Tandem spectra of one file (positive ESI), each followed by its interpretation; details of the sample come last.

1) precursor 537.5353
208.0112:4
225.0407:5
254.2650:4
268.9731:3
281.0512:3
281.2965:26
282.2792:100 C18H36NO+
283.2824:13
285.0341:4
297.0895:3
299.3055:49 C18H39N2O+
300.3127:15
355.0219:4
355.0723:8
357.0659:4
361.2466:3
371.1041:4
375.0369:3
447.0529:3
482.7787:3
537.5389:29 C34H69N2O2+ (precursor)
Interpretation: [M+H]+ of C34H68N2O2; a weak lead is N-[2-(hexadecanoylamino)ethyl]hexadecanamide, CCCCCCCCCCCCCCCC(=O)NCCNC(=O)CCCCCCCCCCCCCCC or something close to it. Class: Fatty Acyls. This scan alone may not settle the call. tR 7.5 min.
Chance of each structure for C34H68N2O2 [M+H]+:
  N-[2-(hexadecanoylamino)ethyl]hexadecanamide, CCCCCCCCCCCCCCCC(=O)NCCNC(=O)CCCCCCCCCCCCCCC 63%
  none of these 37%

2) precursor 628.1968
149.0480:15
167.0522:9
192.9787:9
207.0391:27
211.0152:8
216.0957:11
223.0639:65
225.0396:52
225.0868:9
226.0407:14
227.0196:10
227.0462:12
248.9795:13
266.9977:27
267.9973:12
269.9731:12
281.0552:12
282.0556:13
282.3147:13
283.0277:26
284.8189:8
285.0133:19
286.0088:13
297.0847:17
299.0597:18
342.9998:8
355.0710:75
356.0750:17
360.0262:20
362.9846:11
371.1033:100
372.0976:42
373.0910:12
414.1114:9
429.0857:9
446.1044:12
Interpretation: Likely siloxane background ion. This scan alone may not settle the call. tR 7.5 min.

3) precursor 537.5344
95.0857:3
229.0148:4
281.2616:4
281.2937:23 C18H37N2+
281.3301:5
282.0537:4
282.2796:100 C18H36NO+
283.2815:15
299.0631:5
299.3060:44 C18H39N2O+
300.3093:6
301.3157:4
328.7675:3
355.0741:4
356.0522:4
371.0962:10
537.5362:22 C34H69N2O2+ (precursor)
Interpretation: [M+H]+ of C34H68N2O2; a weak lead is N-[2-(hexadecanoylamino)ethyl]hexadecanamide, CCCCCCCCCCCCCCCC(=O)NCCNC(=O)CCCCCCCCCCCCCCC or something close to it. Class: Fatty Acyls. tR 7.5 min.
Chance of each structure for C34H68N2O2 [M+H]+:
  N-[2-(hexadecanoylamino)ethyl]hexadecanamide, CCCCCCCCCCCCCCCC(=O)NCCNC(=O)CCCCCCCCCCCCCCC 63%
  none of these 37%

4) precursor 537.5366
232.0464:4
271.2710:3
281.2938:41 C18H37N2+
282.2787:100 C18H36NO+
283.2830:19
299.0624:4
299.3048:53 C18H39N2O+
300.3098:11
355.0718:9
371.1006:11
372.1071:3
537.5379:38 C34H69N2O2+ (precursor)
Interpretation: [M+H]+ of C34H68N2O2; a weak lead is N-[2-(hexadecanoylamino)ethyl]hexadecanamide, CCCCCCCCCCCCCCCC(=O)NCCNC(=O)CCCCCCCCCCCCCCC or something close to it. Class: Fatty Acyls. This scan alone may not settle the call. tR 7.5 min.
Chance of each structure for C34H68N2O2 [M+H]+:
  N-[2-(hexadecanoylamino)ethyl]hexadecanamide, CCCCCCCCCCCCCCCC(=O)NCCNC(=O)CCCCCCCCCCCCCCC 63%
  none of these 37%

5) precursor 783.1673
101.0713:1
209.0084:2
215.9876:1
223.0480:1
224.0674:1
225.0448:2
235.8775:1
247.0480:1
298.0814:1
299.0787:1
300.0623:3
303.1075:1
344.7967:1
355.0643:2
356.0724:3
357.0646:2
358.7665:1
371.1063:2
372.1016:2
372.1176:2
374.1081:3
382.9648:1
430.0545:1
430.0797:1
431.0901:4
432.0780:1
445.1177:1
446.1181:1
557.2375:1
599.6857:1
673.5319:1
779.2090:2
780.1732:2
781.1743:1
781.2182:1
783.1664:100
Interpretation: Likely siloxane background ion. This scan alone may not settle the call. tR 7.5 min.

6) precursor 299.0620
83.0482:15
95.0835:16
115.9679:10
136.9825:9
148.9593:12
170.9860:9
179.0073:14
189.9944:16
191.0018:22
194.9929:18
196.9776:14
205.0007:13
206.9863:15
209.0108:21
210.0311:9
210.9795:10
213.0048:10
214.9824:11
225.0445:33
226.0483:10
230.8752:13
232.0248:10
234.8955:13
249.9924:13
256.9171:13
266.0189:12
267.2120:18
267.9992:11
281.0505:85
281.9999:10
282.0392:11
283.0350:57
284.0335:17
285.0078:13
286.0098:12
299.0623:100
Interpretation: Precursor loses H2O to 281.0505. tR 7.6 min.

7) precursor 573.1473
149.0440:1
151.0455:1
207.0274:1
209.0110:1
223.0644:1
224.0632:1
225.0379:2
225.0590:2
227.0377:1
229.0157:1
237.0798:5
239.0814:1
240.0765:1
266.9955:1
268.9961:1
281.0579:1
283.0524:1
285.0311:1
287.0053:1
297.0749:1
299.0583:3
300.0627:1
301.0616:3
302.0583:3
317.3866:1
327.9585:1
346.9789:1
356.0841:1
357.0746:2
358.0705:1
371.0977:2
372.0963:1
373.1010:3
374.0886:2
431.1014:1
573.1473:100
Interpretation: Not annotated. tR 7.6 min.

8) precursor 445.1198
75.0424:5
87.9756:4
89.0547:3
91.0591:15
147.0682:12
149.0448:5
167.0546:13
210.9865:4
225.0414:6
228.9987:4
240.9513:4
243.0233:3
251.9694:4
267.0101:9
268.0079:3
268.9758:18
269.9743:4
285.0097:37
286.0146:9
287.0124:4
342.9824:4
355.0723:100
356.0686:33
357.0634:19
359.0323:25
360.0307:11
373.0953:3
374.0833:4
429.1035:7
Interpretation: Likely siloxane background ion. tR 7.6 min.

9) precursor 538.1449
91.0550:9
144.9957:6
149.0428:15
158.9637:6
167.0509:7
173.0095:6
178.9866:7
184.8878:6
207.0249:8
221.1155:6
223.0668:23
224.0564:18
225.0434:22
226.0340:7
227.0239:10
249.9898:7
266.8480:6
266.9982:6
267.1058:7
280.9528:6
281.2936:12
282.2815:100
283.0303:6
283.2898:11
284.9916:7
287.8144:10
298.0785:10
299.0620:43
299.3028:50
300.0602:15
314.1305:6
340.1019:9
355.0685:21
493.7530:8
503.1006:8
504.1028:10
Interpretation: Likely siloxane background ion. This scan alone may not settle the call. tR 7.7 min.

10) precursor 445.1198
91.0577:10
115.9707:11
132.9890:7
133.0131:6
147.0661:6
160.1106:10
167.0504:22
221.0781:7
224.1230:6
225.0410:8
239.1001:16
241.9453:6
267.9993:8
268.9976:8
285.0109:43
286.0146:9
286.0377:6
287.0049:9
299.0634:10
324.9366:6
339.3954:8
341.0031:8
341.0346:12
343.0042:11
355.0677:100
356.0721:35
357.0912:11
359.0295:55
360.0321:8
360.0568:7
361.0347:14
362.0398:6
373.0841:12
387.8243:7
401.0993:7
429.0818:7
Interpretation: Likely siloxane background ion. This scan alone may not settle the call. tR 7.7 min.

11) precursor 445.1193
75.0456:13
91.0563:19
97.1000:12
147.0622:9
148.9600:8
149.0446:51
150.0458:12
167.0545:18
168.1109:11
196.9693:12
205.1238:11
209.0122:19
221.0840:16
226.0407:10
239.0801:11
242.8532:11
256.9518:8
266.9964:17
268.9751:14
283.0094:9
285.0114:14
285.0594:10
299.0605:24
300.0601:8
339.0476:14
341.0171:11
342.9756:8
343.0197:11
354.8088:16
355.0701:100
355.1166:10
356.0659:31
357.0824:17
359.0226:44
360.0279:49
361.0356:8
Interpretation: Likely siloxane background ion. This scan alone may not settle the call. tR 7.7 min.

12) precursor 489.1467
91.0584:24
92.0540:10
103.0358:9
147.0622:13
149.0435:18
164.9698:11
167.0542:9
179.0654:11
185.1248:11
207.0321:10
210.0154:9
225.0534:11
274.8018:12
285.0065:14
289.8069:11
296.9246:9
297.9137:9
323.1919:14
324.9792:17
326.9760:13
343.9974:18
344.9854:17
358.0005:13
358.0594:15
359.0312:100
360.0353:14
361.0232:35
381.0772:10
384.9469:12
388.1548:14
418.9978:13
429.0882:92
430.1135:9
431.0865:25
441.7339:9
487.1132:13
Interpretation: Likely siloxane background ion. This scan alone may not settle the call. tR 7.8 min.

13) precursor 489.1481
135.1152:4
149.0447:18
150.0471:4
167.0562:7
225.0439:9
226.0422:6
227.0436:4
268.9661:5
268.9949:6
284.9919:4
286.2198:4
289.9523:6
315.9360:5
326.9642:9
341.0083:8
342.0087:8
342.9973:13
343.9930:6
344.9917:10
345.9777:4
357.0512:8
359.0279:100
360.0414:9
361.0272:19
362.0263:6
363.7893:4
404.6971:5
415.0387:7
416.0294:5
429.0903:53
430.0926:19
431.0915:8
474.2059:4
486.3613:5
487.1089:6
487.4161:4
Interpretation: Likely siloxane background ion. This scan alone may not settle the call. tR 7.8 min.

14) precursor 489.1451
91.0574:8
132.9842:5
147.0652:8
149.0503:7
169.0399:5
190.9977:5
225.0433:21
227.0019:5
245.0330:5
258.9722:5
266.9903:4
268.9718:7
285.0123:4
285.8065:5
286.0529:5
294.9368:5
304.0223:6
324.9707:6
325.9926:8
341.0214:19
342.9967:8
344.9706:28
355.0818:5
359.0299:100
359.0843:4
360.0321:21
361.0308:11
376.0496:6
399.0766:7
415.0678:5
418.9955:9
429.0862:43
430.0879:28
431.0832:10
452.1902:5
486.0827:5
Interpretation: Likely siloxane background ion. tR 7.9 min.

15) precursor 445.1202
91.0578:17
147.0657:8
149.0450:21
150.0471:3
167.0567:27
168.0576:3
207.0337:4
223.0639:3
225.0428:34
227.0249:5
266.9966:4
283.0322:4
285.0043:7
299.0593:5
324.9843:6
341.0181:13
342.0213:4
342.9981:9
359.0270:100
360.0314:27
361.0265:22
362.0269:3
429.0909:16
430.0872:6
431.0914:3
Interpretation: Likely siloxane background ion. tR 7.9 min.

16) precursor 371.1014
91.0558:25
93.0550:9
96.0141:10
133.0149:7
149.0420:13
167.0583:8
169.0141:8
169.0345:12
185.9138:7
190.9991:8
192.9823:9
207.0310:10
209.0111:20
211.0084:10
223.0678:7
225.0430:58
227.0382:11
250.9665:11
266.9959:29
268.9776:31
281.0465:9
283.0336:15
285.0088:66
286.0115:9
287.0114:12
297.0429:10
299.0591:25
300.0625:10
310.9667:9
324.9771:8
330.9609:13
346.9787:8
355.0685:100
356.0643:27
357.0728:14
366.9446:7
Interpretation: Fragments with one fitting formula: 93.0550 C3H9O3+. tR 7.9 min.

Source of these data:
Instrument: maXis
Sample: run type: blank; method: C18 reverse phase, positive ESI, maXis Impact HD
Study: HMP cultures full set
